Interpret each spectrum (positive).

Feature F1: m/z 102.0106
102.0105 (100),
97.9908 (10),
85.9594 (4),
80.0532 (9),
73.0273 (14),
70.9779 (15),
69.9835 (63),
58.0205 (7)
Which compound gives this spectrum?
Mass differences fit CH4O to 69.9835, CO2 to 58.0205. Elutes at 14.7 min.

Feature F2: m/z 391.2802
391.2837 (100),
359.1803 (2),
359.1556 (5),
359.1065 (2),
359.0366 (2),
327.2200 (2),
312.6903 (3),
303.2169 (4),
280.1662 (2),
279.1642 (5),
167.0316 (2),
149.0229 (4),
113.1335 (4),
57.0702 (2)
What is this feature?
No annotation. Elutes at 14.9 min.

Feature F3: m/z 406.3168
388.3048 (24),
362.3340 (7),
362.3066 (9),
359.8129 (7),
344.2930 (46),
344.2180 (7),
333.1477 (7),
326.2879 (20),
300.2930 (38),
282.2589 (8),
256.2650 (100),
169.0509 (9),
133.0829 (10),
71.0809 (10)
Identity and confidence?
Formula candidates: C21H44NO6+ (54% of fragment height). Top candidate: [M+H]+ of C21H43NO6. If C21H44NO6+: main product ions: 388.3048 C21H42NO5+, 300.2930 C18H38NO2+, 256.2650 C16H34NO+, 169.0509 C8H9O4+. Mass differences fit H2O to 388.3048. Elutes at 13.8 min.

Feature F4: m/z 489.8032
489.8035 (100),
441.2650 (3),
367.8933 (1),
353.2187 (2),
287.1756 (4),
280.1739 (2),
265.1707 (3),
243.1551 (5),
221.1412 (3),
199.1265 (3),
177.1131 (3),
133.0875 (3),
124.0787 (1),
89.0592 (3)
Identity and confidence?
Unassigned. Elutes at 12.9 min.

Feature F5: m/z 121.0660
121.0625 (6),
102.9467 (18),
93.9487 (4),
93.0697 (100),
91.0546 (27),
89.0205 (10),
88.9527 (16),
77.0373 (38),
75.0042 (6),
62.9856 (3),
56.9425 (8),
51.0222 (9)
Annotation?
Ion formula probably C8H9O+. This scan alone may not settle the call. Estimated probability 0.73. Elutes at 13.4 min.
Peak assignments: 51.0222: C4H3+ (loss of C4H6O); 91.0546: C7H7+ (loss of CH2O); 93.0697: C7H9+ (loss of CO)

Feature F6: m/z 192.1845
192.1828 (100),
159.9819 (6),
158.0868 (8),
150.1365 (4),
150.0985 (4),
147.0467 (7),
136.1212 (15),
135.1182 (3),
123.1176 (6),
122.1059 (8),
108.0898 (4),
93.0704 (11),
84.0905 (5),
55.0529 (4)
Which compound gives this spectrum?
Mass differences fit C3H6 to 150.1365, C4H8 to 136.1212. Elutes at 14.9 min.

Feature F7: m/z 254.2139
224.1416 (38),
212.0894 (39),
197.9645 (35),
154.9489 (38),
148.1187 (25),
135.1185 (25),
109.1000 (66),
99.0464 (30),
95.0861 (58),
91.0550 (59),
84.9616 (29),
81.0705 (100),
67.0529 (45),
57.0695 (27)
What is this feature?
Ion formula probably C15H28NO2+. Elutes at 14.6 min.

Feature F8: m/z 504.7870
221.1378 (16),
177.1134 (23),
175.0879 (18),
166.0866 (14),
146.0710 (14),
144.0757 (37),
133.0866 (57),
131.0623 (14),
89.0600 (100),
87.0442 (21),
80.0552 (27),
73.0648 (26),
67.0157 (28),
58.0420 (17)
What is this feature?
No annotation. Elutes at 12.8 min.

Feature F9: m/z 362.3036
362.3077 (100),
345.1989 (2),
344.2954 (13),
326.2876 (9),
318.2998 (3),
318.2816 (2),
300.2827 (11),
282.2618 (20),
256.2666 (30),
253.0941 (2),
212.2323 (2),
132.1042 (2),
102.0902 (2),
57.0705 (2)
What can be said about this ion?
Ion formula C23H40NO2+; adduct and structure open. This scan alone may not settle the call. Estimated probability 0.92. Elutes at 13.8 min.
Peak assignments: 57.0705: C4H9+; 256.2666: C16H34NO+; 318.2816: C21H36NO+ (loss of C2H4O); 326.2876: C23H36N+ (loss of 2 H2O); 344.2954: C23H38NO+ (loss of H2O); 362.3077: C23H40NO2+ (precursor)

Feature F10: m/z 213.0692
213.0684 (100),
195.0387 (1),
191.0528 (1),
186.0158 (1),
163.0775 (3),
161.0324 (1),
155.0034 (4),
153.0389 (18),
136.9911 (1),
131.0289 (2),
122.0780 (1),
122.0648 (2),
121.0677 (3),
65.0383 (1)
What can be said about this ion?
Formula candidates: C9H13N2O2S+ (60% of fragment height). Elutes at 13.3 min.

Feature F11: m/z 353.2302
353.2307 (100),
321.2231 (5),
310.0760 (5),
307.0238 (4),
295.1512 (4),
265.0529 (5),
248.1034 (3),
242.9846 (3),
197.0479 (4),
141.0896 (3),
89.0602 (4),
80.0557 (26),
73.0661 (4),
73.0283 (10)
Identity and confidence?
Ion formula probably C18H34NaO5+. The call may need more than this one scan. Elutes at 14.7 min.

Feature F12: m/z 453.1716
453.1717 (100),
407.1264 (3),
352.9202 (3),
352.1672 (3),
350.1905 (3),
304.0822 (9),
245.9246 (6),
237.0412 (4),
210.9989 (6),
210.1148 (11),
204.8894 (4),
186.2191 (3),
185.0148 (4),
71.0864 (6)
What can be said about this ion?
Mass differences fit C2H6O to 407.1264. Elutes at 14.4 min.

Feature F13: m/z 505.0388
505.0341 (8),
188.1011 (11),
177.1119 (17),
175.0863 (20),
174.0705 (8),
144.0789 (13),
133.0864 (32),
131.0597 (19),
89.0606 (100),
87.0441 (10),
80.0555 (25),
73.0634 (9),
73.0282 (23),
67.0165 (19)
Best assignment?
Not annotated. Elutes at 12.8 min.

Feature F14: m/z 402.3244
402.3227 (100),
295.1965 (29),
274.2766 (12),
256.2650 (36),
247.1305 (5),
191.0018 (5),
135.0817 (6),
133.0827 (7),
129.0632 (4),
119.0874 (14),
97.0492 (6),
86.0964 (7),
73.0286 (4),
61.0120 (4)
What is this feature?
Mass differences fit C6H10O4 to 256.2650. Elutes at 14.6 min.

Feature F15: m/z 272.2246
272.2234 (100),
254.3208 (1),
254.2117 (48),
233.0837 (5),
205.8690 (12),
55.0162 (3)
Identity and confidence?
Ion formula probably C15H30NO3+. Estimated probability 0.74. Elutes at 14.7 min.
Peak assignments: 254.2117: C15H28NO2+ (loss of H2O); 272.2234: C15H30NO3+ (precursor)

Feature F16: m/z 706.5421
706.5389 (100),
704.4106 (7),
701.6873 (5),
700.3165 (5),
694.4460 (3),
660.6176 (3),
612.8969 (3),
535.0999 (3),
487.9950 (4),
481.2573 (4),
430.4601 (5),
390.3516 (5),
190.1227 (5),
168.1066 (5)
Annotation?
Ion formula probably C38H77NO8P+. This scan alone may not settle the call. Elutes at 14.9 min.

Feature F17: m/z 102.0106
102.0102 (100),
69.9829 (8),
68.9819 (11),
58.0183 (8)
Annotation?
Reads as inorganic or metal-containing ion. This scan alone may not settle the call. Estimated probability 0.74. Elutes at 13.4 min.

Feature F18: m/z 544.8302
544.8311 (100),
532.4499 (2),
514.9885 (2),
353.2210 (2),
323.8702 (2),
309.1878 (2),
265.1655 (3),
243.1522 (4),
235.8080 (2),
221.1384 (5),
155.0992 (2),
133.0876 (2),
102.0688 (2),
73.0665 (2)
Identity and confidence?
Unassigned. Elutes at 13.0 min.

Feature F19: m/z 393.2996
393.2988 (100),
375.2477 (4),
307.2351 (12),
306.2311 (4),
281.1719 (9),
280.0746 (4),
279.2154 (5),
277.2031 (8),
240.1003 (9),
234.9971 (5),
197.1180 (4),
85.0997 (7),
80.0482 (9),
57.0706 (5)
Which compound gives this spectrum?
Ion formula probably C22H42NaO4+. Another ion of the same compound would help confirm this. Elutes at 15.7 min.

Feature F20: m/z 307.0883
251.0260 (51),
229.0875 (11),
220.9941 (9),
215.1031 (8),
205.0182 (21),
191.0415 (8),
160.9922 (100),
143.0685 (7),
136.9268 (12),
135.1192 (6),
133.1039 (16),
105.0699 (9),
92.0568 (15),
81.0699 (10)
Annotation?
Mass differences fit C4H8 to 251.0260. Elutes at 14.2 min.

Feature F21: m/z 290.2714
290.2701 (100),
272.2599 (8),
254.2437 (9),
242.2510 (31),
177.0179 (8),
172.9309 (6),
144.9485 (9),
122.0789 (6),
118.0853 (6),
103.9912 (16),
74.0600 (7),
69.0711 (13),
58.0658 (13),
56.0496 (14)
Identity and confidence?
Ion formula probably C16H36NO3+. Elutes at 14.4 min.

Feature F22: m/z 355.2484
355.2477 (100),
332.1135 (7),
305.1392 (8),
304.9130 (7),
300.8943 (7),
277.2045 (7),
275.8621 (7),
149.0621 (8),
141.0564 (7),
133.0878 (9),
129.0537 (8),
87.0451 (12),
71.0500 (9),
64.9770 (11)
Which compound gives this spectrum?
No annotation. Elutes at 14.6 min.

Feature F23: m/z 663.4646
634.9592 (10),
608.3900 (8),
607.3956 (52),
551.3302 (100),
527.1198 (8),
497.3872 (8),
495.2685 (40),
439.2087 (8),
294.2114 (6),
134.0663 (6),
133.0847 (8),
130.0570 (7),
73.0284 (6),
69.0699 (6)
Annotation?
Unassigned. Elutes at 15.1 min.

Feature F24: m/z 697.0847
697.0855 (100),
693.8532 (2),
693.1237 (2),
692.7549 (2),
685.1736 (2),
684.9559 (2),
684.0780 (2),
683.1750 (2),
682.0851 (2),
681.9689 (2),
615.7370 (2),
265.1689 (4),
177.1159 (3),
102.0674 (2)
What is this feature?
No confident match or formula. Elutes at 12.9 min.

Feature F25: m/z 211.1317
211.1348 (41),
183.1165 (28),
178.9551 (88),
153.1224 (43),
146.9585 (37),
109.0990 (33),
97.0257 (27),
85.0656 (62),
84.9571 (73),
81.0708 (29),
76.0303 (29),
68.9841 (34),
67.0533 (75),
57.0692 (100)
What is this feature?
Not annotated. Elutes at 14.4 min.

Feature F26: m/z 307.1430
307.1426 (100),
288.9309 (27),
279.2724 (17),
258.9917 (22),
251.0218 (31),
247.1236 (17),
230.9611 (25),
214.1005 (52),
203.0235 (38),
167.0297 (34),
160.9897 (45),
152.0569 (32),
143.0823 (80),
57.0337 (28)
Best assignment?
Ion formula C17H20N2NaO2+; adduct and structure open. Another ion of the same compound would help confirm this. Elutes at 14.6 min.

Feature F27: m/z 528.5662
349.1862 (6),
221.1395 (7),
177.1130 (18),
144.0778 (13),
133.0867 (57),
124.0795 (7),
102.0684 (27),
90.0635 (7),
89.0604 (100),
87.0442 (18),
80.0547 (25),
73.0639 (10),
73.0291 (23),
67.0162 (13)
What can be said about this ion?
Unassigned. Elutes at 12.9 min.

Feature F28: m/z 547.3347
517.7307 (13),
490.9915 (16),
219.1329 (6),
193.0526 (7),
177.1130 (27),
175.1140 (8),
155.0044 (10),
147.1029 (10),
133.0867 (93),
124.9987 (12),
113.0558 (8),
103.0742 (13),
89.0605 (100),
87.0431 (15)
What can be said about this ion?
Likely dodecaethylene glycol, OCCOCCOCCOCCOCCOCCOCCOCCOCCOCCOCCOCCO or a close isomer (C24H50O13, [M+H]+). Class: Organooxygen compounds. Estimated probability 0.77. Elutes at 12.8 min.
Peak assignments: 87.0431: C4H7O2+; 89.0605: C4H9O2+; 133.0867: C6H13O3+; 147.1029: C7H15O3+; 175.1140: C12H15O+; 177.1130: C8H17O4+
Possible structures for C24H50O13 [M+H]+ (probability): dodecaethylene glycol, OCCOCCOCCOCCOCCOCCOCCOCCOCCOCCOCCOCCO, p=0.41; something else, p=0.59

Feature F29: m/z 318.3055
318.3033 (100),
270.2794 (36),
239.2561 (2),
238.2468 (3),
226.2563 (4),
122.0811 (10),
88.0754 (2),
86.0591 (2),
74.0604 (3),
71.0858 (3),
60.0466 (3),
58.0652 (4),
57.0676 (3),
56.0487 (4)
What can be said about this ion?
No confident match or formula. Elutes at 15.0 min.

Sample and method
Species: Mus musculus
Acquired on: 6545 Q-TOF LC/MS
Study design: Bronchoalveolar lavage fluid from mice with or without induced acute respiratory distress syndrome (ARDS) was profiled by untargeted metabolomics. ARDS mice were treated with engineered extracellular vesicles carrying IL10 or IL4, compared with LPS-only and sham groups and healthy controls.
Health: ARDS model
Latitude and longitude as deposited: 40.00 N, 83.02 W
Material: bronchoalveolar lavage fluid
Treatment: LPS ARDS plus IL10 engineered EVs
Extract: chloroform-methanol-water (1:3:1)
Project: Metadata upload MSV000089900 -GNPS - Untargeted metabolomics of mice BALF (treatment of ARDS with engineered EVs) (POSITIVE mode)
Accession: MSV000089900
